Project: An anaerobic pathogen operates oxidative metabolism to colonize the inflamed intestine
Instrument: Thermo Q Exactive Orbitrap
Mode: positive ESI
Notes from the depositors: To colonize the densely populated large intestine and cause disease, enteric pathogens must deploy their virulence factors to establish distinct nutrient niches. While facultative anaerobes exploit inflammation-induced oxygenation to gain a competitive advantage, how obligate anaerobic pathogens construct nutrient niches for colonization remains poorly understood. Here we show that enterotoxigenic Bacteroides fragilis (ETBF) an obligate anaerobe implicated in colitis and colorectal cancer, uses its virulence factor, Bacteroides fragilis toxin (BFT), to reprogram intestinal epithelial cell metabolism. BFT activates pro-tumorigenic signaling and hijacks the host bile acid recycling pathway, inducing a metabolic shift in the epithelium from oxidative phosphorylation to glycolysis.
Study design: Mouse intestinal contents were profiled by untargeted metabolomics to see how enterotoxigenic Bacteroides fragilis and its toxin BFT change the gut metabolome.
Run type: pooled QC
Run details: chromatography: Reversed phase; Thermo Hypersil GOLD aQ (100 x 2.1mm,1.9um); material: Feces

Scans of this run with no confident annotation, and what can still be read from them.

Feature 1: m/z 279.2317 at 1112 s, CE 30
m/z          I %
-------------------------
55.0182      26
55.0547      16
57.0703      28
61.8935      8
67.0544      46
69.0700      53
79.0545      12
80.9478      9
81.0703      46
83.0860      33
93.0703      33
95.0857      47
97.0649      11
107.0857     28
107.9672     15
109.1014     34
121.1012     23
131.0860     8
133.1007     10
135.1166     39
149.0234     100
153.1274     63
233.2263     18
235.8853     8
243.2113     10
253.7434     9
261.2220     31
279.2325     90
The ion is C18H31O2+. Likely class: Fatty Acyls.
Annotated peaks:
279.2325 = C18H31O2+ (precursor)
261.2220 = C18H29O+
243.2113 = C18H27+
233.2263 = C17H29+
153.1274 = C10H17O+
135.1166 = C10H15+
133.1007 = C10H13+
131.0860 = C10H11+
121.1012 = C9H13+
109.1014 = C8H13+
107.0857 = C8H11+
97.0649 = C6H9O+
95.0857 = C7H11+
93.0703 = C7H9+
83.0860 = C6H11+
81.0703 = C6H9+
79.0545 = C6H7+
69.0700 = C5H9+
67.0544 = C5H7+
57.0703 = C4H9+
55.0547 = C4H7+
55.0182 = C3H3O+

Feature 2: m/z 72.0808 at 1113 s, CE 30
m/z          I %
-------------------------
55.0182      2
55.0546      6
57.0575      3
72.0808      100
The ion is C4H10N+. May be an in-source fragment.
Annotated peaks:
72.0808 = C4H10N+ (precursor)
55.0546 = C4H7+

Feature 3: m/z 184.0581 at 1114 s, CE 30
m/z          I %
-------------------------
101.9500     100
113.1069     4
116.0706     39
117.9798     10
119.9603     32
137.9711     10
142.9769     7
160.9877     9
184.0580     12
Reads as inorganic or metal-containing ion. The spectrum may be mixed.

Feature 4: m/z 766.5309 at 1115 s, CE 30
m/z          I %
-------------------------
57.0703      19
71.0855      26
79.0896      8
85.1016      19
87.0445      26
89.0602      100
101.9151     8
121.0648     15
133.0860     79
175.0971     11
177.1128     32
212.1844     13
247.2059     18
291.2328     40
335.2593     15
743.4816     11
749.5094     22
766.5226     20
[M+NH4]+ of C39H72O13; a weak lead is CCCCCCCCCc1ccc(OCCOCCOCCOCCOCCOCCOCCOCCOCCOCCOCCOCCO)cc1 or something close to it. Likely class: Phenol ethers.
Annotated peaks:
335.2593 = C21H35O3+
291.2328 = C19H31O2+
247.2059 = C17H27O+
177.1128 = C8H17O4+
175.0971 = C8H15O4+
133.0860 = C6H13O3+
121.0648 = C8H9O+
89.0602 = C4H9O2+
87.0445 = C4H7O2+
85.1016 = C6H13+
71.0855 = C5H11+
57.0703 = C4H9+
Chance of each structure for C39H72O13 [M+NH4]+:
0.34 CCCCCCCCCc1ccc(OCCOCCOCCOCCOCCOCCOCCOCCOCCOCCOCCOCCO)cc1
0.10 CCCCCCC(C)(C)c1ccc(OCCOCCOCCOCCOCCOCCOCCOCCOCCOCCOCCOCCO)cc1
0.06 CCC(C)CCC(CC)c1ccc(OCCOCCOCCOCCOCCOCCOCCOCCOCCOCCOCCOCCO)cc1
0.03 CCCCC(CCCC)c1ccc(OCCOCCOCCOCCOCCOCCOCCOCCOCCOCCOCCOCCO)cc1
0.47 something else

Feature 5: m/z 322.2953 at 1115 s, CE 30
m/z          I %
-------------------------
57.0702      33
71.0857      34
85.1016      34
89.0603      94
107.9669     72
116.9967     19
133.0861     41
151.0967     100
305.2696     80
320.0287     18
[M+NH4]+ of C17H36O4; probably 2-[2-(2-undecoxyethoxy)ethoxy]ethanol, CCCCCCCCCCCOCCOCCOCCO or a near isomer. Likely class: Organooxygen compounds.
Annotated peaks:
305.2696 = C17H37O4+
151.0967 = C6H15O4+
85.1016 = C6H13+
71.0857 = C5H11+
57.0702 = C4H9+
Chance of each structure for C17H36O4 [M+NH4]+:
0.70 2-[2-(2-undecoxyethoxy)ethoxy]ethanol, CCCCCCCCCCCOCCOCCOCCO
0.30 something else

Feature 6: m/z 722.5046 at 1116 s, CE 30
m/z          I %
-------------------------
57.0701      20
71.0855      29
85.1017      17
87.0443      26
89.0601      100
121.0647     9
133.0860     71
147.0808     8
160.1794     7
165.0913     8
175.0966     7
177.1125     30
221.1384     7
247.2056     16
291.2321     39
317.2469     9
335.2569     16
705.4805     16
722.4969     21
[M+NH4]+ of C37H68O12; a weak lead is CCCCCCCCCc1ccc(OCCOCCOCCOCCOCCOCCOCCOCCOCCOCCOCCO)cc1 or something close to it. Likely class: Phenol ethers.
Annotated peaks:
705.4805 = C37H69O12+
317.2469 = C21H33O2+
291.2321 = C19H31O2+
247.2056 = C17H27O+
221.1384 = C10H21O5+
177.1125 = C8H17O4+
175.0966 = C8H15O4+
165.0913 = C10H13O2+
147.0808 = C10H11O+
133.0860 = C6H13O3+
121.0647 = C8H9O+
89.0601 = C4H9O2+
87.0443 = C4H7O2+
85.1017 = C6H13+
71.0855 = C5H11+
57.0701 = C4H9+
Chance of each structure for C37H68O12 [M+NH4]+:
0.37 CCCCCCCCCc1ccc(OCCOCCOCCOCCOCCOCCOCCOCCOCCOCCOCCO)cc1
0.11 CCCCCCC(C)(C)c1ccc(OCCOCCOCCOCCOCCOCCOCCOCCOCCOCCOCCO)cc1
0.06 CCC(C)CCC(CC)c1ccc(OCCOCCOCCOCCOCCOCCOCCOCCOCCOCCOCCO)cc1
0.46 something else

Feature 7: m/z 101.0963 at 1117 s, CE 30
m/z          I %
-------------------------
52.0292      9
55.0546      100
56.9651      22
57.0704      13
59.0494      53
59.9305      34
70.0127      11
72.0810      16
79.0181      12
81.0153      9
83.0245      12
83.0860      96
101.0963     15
C6H13O+; most likely C6H12O as [M+H]+. No structure assigned. The spectrum may be mixed.
Annotated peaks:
101.0963 = C6H13O+ (precursor)
83.0860 = C6H11+
59.0494 = C3H7O+
57.0704 = C4H9+
55.0546 = C4H7+
Chance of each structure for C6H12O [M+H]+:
0.34 Methyl isobutyl ketone, CC(=O)CC(C)C
0.03 3-Hexen-1-ol, CCC=CCCO
0.03 Ethyl isopropyl ketone, CCC(=O)C(C)C
0.60 something else

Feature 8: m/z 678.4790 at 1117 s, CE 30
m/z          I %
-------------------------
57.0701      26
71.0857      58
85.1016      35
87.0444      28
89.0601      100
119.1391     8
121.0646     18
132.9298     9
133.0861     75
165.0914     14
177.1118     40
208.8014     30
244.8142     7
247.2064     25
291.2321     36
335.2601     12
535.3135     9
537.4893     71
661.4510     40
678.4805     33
[M+NH4]+ of C35H64O11; a weak lead is CC(C)CCCCCCc1ccc(OCCOCCOCCOCCOCCOCCOCCOCCOCCOCCO)cc1 or something close to it. Likely class: Phenol ethers.
Annotated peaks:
678.4805 = C35H68NO11+ (precursor)
661.4510 = C35H65O11+
537.4893 = C34H65O4+
535.3135 = C26H47O11+
335.2601 = C24H33N+•
291.2321 = C19H31O2+
247.2064 = C17H27O+
177.1118 = C8H17O4+
165.0914 = C10H13O2+
133.0861 = C6H13O3+
121.0646 = C8H9O+
89.0601 = C4H9O2+
87.0444 = C4H7O2+
85.1016 = C6H13+
71.0857 = C5H11+
57.0701 = C4H9+
Chance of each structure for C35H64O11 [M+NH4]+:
0.29 CCCCCCCCCc1ccc(OCCOCCOCCOCCOCCOCCOCCOCCOCCOCCO)cc1
0.14 CCCCCCC(C)(C)c1ccc(OCCOCCOCCOCCOCCOCCOCCOCCOCCOCCO)cc1
0.06 CC(C)C(C)CC(C)(C)c1ccc(OCCOCCOCCOCCOCCOCCOCCOCCOCCOCCO)cc1
0.03 CC(C)CCCCCCc1ccc(OCCOCCOCCOCCOCCOCCOCCOCCOCCOCCO)cc1
0.48 something else

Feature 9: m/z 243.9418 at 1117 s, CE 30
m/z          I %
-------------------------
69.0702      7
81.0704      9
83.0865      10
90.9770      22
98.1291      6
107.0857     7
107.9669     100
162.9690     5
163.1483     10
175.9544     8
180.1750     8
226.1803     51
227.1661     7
Probably not a sample metabolite as such: salt cluster ion, C2H2NO7Na4+.

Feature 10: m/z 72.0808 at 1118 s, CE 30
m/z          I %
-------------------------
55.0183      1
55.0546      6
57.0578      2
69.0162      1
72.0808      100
The ion is C4H10N+.
Annotated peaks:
72.0808 = C4H10N+ (precursor)
55.0546 = C4H7+

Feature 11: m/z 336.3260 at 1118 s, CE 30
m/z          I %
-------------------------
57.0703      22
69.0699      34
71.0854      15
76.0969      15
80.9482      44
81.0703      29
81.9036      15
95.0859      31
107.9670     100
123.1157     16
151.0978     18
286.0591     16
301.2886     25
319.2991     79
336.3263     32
Best ion formula, uncertain: C22H42NO+.
Annotated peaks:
336.3263 = C22H42NO+ (precursor)
319.2991 = C22H39O+
301.2886 = C22H37+
95.0859 = C7H11+
81.0703 = C6H9+
71.0854 = C5H11+
69.0699 = C5H9+
57.0703 = C4H9+

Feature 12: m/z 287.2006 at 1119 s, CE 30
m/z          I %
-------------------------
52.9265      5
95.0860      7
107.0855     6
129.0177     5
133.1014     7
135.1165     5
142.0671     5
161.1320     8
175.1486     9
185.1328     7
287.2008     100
Best ion formula, uncertain: C19H27O2+.
Annotated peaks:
287.2008 = C19H27O2+ (precursor)
185.1328 = C14H17+
175.1486 = C13H19+
161.1320 = C12H17+
135.1165 = C10H15+
133.1014 = C10H13+
107.0855 = C8H11+
95.0860 = C7H11+
Chance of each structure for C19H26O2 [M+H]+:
0.14 CC12CCC3C(CCC4=CCCCC43C)C1C(=O)C(=O)C2
0.06 C=C(C=CC1=C(C)CCCC1(C)C)CC=CC=CC(=O)O
0.80 something else

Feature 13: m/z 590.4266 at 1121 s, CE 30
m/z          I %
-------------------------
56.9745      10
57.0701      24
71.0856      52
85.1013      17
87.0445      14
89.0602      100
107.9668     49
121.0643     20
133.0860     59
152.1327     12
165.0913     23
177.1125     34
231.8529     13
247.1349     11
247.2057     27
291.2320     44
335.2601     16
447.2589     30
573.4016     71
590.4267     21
[M+NH4]+ of C31H56O9; a weak lead is CCCCCCCCCc1ccc(OCCOCCOCCOCCOCCOCCOCCOCCO)cc1 or something close to it. Likely class: Phenol ethers.
Annotated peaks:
590.4267 = C31H60NO9+ (precursor)
573.4016 = C31H57O9+
447.2589 = C22H39O9+
291.2320 = C19H31O2+
247.2057 = C17H27O+
247.1349 = C18H17N+•
165.0913 = C10H13O2+
121.0643 = C8H9O+
87.0445 = C4H7O2+
85.1013 = C6H13+
71.0856 = C5H11+
57.0701 = C4H9+
Chance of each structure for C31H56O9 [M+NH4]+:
0.42 CCCCCCCCCc1ccc(OCCOCCOCCOCCOCCOCCOCCOCCO)cc1
0.07 CCCCCCC(C)(C)c1ccc(OCCOCCOCCOCCOCCOCCOCCOCCO)cc1
0.03 CCC(C)CCC(CC)c1ccc(OCCOCCOCCOCCOCCOCCOCCOCCO)cc1
0.48 something else

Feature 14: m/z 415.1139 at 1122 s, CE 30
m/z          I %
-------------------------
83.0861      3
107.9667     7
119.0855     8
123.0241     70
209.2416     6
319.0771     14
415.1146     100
C26H17F2O3+; most likely C26H16F2O3 as [M+H]+. No structure assigned. Likely class: Benzene and substituted derivatives.
Annotated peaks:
415.1146 = C26H17F2O3+ (precursor)
319.0771 = C20H12FO3+
123.0241 = C7H4FO+
Chance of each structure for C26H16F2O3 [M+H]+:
0.46 O=C(c1ccc(F)cc1)c1ccc(Oc2ccc(C(=O)c3ccc(F)cc3)cc2)cc1
0.07 O=C(c1ccc(Oc2ccc(C(=O)c3ccccc3F)cc2)cc1)c1ccccc1F
0.06 O=C(c1ccc(Oc2ccc(C(=O)c3cccc(F)c3)cc2)cc1)c1cccc(F)c1
0.41 something else

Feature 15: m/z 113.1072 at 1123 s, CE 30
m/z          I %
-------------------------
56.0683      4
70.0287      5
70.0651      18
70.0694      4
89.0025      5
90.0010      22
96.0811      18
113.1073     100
The ion is C6H13N2+. The spectrum may be mixed.

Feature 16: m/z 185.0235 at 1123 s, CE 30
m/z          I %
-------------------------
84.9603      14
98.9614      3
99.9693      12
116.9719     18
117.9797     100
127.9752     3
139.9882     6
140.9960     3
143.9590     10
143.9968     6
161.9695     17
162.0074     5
Reads as inorganic or metal-containing ion. The spectrum may be mixed.

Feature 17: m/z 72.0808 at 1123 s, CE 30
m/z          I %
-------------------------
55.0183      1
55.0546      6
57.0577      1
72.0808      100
The ion is C4H10N+.
Annotated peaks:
72.0808 = C4H10N+ (precursor)
55.0546 = C4H7+

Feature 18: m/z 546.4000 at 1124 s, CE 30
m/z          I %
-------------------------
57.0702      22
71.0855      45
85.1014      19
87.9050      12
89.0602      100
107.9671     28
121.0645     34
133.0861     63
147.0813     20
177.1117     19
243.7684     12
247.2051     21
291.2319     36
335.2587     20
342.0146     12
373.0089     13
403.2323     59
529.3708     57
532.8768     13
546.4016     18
C29H56NO8+; most likely C29H52O8 as [M+NH4]+. No structure assigned. Likely class: Phenol ethers.
Annotated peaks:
546.4016 = C29H56NO8+ (precursor)
403.2323 = C20H35O8+
291.2319 = C19H31O2+
247.2051 = C17H27O+
147.0813 = C10H11O+
121.0645 = C8H9O+
85.1014 = C6H13+
71.0855 = C5H11+
57.0702 = C4H9+
Chance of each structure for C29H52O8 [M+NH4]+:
0.44 CCCCCCCCCc1ccc(OCCOCCOCCOCCOCCOCCOCCO)cc1
0.03 CCCCCCCCCc1ccccc1OCCOCCOCCOCCOCCOCCOCCO
0.53 something else

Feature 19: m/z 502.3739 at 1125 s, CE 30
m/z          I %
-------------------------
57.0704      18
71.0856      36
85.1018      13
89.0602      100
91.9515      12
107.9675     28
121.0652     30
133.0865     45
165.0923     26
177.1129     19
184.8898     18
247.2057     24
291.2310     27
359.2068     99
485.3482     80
[M+NH4]+ of C27H48O7; a weak lead is CCCCCCCCCc1ccc(OCCOCCOCCOCCOCCOCCO)cc1 or something close to it. Likely class: Benzene and substituted derivatives.
Annotated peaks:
485.3482 = C27H49O7+
359.2068 = C18H31O7+
247.2057 = C17H27O+
121.0652 = C8H9O+
85.1018 = C6H13+
71.0856 = C5H11+
57.0704 = C4H9+
Chance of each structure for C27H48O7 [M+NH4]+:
0.21 CCCCCCC(C)(C)c1ccc(OCCOCCOCCOCCOCCOCCO)cc1
0.14 CCCCCCCCCc1ccc(OCCOCCOCCOCCOCCOCCO)cc1
0.65 something else
